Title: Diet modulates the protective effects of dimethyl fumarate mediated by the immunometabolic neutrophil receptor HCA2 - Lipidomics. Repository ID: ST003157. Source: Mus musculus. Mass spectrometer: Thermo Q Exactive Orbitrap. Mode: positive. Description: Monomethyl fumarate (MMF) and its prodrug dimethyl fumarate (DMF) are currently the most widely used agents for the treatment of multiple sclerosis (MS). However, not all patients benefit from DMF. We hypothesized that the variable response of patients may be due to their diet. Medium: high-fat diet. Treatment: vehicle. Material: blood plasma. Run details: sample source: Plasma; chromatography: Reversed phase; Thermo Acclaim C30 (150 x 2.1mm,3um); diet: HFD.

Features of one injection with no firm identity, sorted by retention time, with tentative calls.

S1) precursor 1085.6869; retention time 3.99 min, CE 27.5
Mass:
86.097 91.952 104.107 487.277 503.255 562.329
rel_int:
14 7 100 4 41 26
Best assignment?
Best ion formula, uncertain: C52H108KN2O14P2+. Another ion of the same compound would help confirm this. (p = 0.87)

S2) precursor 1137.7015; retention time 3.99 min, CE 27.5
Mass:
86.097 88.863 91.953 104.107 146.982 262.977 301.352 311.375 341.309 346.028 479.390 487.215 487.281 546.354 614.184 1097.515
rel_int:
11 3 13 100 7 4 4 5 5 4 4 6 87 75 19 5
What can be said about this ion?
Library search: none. No confident formula. By mass alone: 104.107 C5H14NO+, 86.097 C5H12N+.

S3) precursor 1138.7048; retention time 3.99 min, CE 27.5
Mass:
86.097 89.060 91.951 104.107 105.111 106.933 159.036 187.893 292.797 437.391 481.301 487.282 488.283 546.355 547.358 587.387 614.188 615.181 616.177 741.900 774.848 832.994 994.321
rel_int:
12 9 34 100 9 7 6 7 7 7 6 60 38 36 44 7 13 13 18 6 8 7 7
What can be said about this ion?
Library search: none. No confident formula. By mass alone: 104.107 C5H14NO+, 89.060 C4H9O2+, 86.097 C5H12N+.

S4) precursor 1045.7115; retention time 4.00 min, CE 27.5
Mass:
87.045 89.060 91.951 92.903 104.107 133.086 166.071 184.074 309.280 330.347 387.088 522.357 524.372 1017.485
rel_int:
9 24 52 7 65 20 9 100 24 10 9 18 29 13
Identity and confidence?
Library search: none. No confident formula. By mass alone: 104.107 C5H14NO+, 89.060 C4H9O2+, 87.045 C4H7O2+.

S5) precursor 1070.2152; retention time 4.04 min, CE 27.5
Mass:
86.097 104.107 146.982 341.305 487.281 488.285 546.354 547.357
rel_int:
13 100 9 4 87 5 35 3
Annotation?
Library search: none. No confident formula. By mass alone: 104.107 C5H14NO+, 86.097 C5H12N+.

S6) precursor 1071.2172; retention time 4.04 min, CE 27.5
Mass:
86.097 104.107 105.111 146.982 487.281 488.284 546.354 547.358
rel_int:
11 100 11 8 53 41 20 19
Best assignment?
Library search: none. No confident formula. By mass alone: 104.107 C5H14NO+, 86.097 C5H12N+.

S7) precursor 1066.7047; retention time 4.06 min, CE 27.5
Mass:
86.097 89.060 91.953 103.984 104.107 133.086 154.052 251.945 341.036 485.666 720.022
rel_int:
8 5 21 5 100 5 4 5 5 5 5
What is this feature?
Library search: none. No confident formula. By mass alone: 104.107 C5H14NO+, 89.060 C4H9O2+, 86.097 C5H12N+.

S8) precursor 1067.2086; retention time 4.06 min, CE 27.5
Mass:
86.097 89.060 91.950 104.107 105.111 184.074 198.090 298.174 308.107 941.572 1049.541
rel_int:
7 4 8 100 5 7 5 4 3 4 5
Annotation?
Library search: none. No confident formula. By mass alone: 104.107 C5H14NO+, 86.097 C5H12N+. The spectrum may be mixed.

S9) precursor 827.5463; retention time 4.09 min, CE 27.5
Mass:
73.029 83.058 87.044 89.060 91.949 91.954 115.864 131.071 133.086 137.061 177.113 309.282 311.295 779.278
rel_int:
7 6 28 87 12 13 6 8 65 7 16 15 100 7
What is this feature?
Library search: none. No confident formula. By mass alone: 131.071 C6H11O3+, 89.060 C4H9O2+, 87.044 C4H7O2+, 73.029 C3H5O2+.

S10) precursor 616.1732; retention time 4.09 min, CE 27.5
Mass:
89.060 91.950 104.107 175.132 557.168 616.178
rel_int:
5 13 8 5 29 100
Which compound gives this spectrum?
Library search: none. Formula candidates: C33H31FN3O4S2+ (score 0.28, explains 100%). By mass alone: 104.107 C5H14NO+, 89.060 C4H9O2+.

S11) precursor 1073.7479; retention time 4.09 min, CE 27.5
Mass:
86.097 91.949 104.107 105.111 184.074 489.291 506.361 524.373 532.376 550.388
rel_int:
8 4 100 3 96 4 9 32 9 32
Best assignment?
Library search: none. No confident formula. By mass alone: 104.107 C5H14NO+, 86.097 C5H12N+.

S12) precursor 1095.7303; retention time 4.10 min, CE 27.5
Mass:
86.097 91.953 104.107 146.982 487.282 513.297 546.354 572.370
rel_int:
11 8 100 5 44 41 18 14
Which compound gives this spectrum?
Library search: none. No confident formula. By mass alone: 104.107 C5H14NO+, 86.097 C5H12N+.

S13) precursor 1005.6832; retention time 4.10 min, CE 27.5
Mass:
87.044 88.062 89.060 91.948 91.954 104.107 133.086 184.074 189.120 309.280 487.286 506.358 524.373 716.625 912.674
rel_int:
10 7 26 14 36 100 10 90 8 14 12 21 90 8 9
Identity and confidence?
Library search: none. No confident formula. By mass alone: 104.107 C5H14NO+, 89.060 C4H9O2+, 87.044 C4H7O2+.

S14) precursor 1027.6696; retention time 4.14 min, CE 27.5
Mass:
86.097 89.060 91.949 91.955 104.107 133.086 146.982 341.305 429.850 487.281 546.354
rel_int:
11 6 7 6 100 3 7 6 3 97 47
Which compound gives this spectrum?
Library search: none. No confident formula. By mass alone: 104.107 C5H14NO+, 89.060 C4H9O2+, 86.097 C5H12N+.

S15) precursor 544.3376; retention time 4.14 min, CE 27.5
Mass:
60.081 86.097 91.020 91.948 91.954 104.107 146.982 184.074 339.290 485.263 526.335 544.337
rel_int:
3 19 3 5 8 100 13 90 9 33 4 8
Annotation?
Probably LPC 20:4, C28H50NO7P, as [M+H]+. (p = 0.72)

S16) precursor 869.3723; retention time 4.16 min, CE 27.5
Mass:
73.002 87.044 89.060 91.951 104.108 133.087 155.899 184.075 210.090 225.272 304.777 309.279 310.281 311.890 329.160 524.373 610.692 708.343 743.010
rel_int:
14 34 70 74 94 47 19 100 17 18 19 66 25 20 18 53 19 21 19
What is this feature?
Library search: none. No confident formula. By mass alone: 104.108 C5H14NO+, 89.060 C4H9O2+, 87.044 C4H7O2+.

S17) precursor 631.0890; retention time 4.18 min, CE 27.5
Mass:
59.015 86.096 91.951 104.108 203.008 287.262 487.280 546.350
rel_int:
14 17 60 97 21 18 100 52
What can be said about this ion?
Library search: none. No confident formula. By mass alone: 104.108 C5H14NO+, 86.096 C5H12N+. The spectrum may be mixed.

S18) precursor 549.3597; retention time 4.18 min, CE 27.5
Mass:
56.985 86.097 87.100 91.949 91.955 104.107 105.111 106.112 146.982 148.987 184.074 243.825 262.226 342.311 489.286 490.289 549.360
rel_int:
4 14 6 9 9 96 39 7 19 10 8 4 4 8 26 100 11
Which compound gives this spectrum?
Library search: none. No confident formula. Neutral losses: C3H9N to 490.289. By mass alone: 104.107 C5H14NO+, 86.097 C5H12N+.

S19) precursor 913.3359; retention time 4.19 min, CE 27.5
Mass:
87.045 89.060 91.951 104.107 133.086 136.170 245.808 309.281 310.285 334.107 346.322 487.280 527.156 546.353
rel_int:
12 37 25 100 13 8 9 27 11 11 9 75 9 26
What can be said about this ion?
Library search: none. No confident formula. By mass alone: 104.107 C5H14NO+, 89.060 C4H9O2+, 87.045 C4H7O2+.
